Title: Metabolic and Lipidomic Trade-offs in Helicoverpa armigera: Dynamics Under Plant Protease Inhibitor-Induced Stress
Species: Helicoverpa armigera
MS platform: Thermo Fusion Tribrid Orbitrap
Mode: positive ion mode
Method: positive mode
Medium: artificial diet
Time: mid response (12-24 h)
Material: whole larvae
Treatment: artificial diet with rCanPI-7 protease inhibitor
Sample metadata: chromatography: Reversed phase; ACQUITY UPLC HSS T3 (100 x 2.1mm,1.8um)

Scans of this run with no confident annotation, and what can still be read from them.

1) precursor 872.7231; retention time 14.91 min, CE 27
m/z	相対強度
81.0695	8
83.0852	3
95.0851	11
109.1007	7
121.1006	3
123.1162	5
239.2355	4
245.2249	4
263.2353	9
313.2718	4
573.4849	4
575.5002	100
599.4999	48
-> Small ions: 123.1162 C9H15+, 109.1007 C8H13+, 95.0851 C7H11+, 81.0695 C6H9+. Formula: undetermined. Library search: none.

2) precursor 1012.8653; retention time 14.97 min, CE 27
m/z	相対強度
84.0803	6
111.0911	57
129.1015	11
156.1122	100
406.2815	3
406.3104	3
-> Small ions: 111.0911 C6H11N2+, 84.0803 C5H10N+. Formula: undetermined. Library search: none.

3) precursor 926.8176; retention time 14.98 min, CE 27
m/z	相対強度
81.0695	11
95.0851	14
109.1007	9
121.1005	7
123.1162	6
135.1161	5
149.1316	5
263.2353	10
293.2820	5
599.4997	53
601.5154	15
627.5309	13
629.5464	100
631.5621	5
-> Ion formula probably C59H106NO6+.

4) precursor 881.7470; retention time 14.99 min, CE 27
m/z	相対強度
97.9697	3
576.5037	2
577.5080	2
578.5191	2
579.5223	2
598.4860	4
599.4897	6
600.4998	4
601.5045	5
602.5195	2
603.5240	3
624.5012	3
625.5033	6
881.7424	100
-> Ion formula probably C55H100NaO6+. The selected precursor is its M+2 isotope peak.

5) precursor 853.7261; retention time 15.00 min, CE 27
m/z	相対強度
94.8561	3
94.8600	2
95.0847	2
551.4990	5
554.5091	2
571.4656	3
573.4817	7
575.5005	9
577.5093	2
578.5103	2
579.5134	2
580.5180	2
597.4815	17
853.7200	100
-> Likely formula C53H98O6 ([M+Na]+, ion C53H98NaO6+). Likely class: Glycerolipids.
Peak formulas, by exact mass: 95.0847 = C7H11+; 577.5093 = C35H70NaO4+; 579.5134 = C38H68NaO2+; 597.4815 = C37H66NaO4+; 853.7200 = precursor

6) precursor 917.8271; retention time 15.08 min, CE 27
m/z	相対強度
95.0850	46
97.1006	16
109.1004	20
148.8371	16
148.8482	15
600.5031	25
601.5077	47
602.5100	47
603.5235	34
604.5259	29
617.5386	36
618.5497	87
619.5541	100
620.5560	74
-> Ion formula probably C58H110NO6+. Likely class: Glycerolipids. The selected precursor is its M+1 isotope peak.

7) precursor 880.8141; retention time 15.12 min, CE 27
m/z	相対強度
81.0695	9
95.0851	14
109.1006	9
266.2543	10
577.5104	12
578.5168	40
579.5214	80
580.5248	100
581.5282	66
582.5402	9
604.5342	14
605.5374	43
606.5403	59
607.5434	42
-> Small ions: 109.1006 C8H13+, 95.0851 C7H11+, 81.0695 C6H9+. Formula: undetermined. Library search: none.

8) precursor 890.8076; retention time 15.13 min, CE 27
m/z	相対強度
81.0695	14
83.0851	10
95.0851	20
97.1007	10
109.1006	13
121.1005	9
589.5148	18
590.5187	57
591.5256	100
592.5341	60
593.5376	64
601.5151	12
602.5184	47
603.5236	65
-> Ion formula C56H106NO6+; adduct and structure open. Likely class: Glycerolipids. The selected precursor is its M+2 isotope peak.

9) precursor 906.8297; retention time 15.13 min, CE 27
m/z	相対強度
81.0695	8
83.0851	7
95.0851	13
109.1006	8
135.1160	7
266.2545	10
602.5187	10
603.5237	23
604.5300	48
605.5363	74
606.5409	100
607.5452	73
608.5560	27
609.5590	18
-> Ion formula probably C57H110NO6+. The selected precursor is its M+2 isotope peak.

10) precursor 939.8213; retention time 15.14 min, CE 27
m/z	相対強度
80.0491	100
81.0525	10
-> Ion formula probably C60H108NO6+. The selected precursor is its M+1 isotope peak.

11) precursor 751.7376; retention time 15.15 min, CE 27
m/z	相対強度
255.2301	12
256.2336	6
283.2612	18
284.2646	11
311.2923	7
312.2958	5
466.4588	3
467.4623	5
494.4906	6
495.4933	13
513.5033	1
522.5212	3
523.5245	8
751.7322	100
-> Candidate ion formulas, none certain: C52H95O2+ 0.33. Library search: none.

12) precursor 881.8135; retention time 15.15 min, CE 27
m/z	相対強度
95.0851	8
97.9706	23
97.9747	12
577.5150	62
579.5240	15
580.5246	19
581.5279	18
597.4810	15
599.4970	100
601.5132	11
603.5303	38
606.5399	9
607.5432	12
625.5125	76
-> Small ions: 95.0851 C7H11+. Formula: undetermined. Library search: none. The spectrum may be mixed.

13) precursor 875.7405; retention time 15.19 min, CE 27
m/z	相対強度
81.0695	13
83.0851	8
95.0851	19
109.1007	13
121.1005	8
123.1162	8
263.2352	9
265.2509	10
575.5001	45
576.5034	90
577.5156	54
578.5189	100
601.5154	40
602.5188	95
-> Small ions: 123.1162 C9H15+, 121.1005 C9H13+, 109.1007 C8H13+, 95.0851 C7H11+, 83.0851 C6H11+, 81.0695 C6H9+. Formula: undetermined. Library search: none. The spectrum may be mixed.

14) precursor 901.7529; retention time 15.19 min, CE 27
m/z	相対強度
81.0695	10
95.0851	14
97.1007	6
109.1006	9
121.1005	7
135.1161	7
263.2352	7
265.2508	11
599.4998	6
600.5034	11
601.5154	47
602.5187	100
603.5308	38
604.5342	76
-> Small ions: 135.1161 C10H15+, 121.1005 C9H13+, 109.1006 C8H13+, 97.1007 C7H13+, 95.0851 C7H11+, 81.0695 C6H9+. Formula: undetermined. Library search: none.

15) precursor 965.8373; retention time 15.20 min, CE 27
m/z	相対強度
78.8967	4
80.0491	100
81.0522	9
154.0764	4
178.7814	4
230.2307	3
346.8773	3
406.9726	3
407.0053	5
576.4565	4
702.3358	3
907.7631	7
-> Ion formula probably C62H110NO6+. The selected precursor is its M+1 isotope peak.

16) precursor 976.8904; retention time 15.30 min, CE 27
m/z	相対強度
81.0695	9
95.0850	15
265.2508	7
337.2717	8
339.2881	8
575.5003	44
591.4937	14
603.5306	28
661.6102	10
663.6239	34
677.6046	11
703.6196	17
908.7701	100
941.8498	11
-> Ion formula probably C61H118NO7+.
Peak formulas, by exact mass: 81.0695 = C6H9+; 95.0850 = C7H11+; 265.2508 = C18H33O+; 337.2717 = C21H37O3+; 339.2881 = C21H39O3+; 575.5003 = C37H67O4+; 591.4937 = C37H67O5+; 603.5306 = C39H71O4+; 661.6102 = C43H81O4+; 663.6239 = C43H83O4+; 677.6046 = C43H81O5+; 703.6196 = C45H83O5+; 941.8498 = C61H113O6+ (loss of H2O + NH3)

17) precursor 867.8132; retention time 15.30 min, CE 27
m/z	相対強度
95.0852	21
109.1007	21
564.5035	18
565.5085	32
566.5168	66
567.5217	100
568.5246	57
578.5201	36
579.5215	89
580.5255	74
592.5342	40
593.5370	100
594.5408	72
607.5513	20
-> Small ions: 109.1007 C8H13+, 95.0852 C7H11+. Formula: undetermined. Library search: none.

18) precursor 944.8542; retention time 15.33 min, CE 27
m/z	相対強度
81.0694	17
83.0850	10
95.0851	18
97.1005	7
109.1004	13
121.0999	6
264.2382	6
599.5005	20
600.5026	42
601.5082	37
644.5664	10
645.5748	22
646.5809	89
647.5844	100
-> Ion formula C60H112NO6+; adduct and structure open. Likely class: Glycerolipids. The selected precursor is its M+2 isotope peak.

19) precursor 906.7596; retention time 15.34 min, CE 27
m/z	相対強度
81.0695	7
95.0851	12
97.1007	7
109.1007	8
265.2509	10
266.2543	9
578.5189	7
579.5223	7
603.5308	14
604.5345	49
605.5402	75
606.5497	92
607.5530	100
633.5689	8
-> Small ions: 109.1007 C8H13+, 97.1007 C7H13+, 95.0851 C7H11+, 81.0695 C6H9+. Formula: undetermined. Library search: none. The spectrum may be mixed.

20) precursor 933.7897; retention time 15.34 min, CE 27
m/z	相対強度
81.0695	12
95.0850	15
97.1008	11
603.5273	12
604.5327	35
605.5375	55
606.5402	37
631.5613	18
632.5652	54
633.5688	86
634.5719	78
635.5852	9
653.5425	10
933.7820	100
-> Ion formula probably C59H106NaO6+. The spectrum may be mixed.

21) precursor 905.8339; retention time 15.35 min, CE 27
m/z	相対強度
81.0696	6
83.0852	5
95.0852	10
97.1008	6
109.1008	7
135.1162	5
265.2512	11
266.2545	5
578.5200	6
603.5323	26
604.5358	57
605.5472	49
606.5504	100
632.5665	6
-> Ion formula probably C57H110NO6+.

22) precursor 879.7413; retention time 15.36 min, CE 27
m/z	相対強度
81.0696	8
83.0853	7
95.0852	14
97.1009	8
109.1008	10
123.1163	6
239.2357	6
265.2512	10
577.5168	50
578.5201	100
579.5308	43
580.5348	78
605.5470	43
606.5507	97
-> Ion formula probably C57H99O6+. Another ion of the same compound would help confirm this. The spectrum may be mixed.
Peak formulas, by exact mass: 81.0696 = C6H9+; 83.0853 = C6H11+; 95.0852 = C7H11+; 97.1009 = C7H13+; 109.1008 = C8H13+; 123.1163 = C9H15+; 239.2357 = C16H31O+; 265.2512 = C18H33O+; 577.5168 = C37H69O4+; 579.5308 = C37H71O4+; 605.5470 = C39H73O4+

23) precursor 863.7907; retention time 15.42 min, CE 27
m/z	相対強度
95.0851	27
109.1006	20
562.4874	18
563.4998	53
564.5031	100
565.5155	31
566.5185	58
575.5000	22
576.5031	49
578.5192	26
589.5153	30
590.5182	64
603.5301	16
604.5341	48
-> Ion formula C54H104NO6+; adduct and structure open. Likely class: Glycerolipids. The selected precursor is its M+1 isotope peak.

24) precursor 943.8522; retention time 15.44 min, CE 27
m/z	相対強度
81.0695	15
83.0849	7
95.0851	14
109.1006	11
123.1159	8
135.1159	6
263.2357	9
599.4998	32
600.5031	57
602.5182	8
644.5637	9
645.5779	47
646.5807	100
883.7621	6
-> Ion formula probably C59H111N2O6+. Another ion of the same compound would help confirm this.
Peak formulas, by exact mass: 81.0695 = C6H9+; 83.0849 = C6H11+; 95.0851 = C7H11+; 109.1006 = C8H13+; 123.1159 = C9H15+; 135.1159 = C10H15+; 263.2357 = C18H31O+; 644.5637 = C41H74NO4+

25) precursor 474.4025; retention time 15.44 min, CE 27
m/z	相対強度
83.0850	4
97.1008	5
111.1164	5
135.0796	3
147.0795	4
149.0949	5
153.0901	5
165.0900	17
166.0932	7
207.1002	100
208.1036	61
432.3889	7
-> [M+H]+ of C31H52O3; a weak lead is alpha-TOCHOPHERYL ACETATE, CC(=O)Oc1c(C)c(C)c2c(c1C)CCC(C)(CCCC(C)CCCC(C)CCCC(C)C)O2 or something close to it. Likely class: Prenol lipids. The selected precursor is its M+1 isotope peak.

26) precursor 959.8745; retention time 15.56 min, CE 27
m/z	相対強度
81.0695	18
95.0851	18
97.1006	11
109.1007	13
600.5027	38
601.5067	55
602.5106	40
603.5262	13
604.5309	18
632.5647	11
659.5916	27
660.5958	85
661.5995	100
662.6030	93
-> Ion formula C61H116NO6+; adduct and structure open. Likely class: Glycerolipids. The selected precursor is its M+1 isotope peak.

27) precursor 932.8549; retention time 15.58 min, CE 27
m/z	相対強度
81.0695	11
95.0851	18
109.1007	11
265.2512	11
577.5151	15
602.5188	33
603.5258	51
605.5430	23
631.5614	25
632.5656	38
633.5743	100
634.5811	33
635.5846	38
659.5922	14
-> Ion formula probably C59H114NO6+. Likely class: Glycerolipids. A better scan would help confirm this.
Peak formulas, by exact mass: 81.0695 = C6H9+; 95.0851 = C7H11+; 109.1007 = C8H13+; 265.2512 = C18H33O+; 577.5151 = C37H69O4+; 605.5430 = C39H73O4+; 631.5614 = C41H75O4+; 633.5743 = C41H77O4+; 659.5922 = C43H79O4+

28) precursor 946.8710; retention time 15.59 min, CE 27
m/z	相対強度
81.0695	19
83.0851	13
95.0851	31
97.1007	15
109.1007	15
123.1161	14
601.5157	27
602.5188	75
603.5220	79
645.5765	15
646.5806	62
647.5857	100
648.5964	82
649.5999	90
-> Ion formula C60H114NO6+; adduct and structure open. Likely class: Glycerolipids. The selected precursor is its M+2 isotope peak.

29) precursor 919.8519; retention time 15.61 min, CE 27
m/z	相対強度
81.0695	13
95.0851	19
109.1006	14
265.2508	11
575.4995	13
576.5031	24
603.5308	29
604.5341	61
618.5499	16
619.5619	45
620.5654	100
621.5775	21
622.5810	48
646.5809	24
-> Ion formula probably C58H112NO6+.
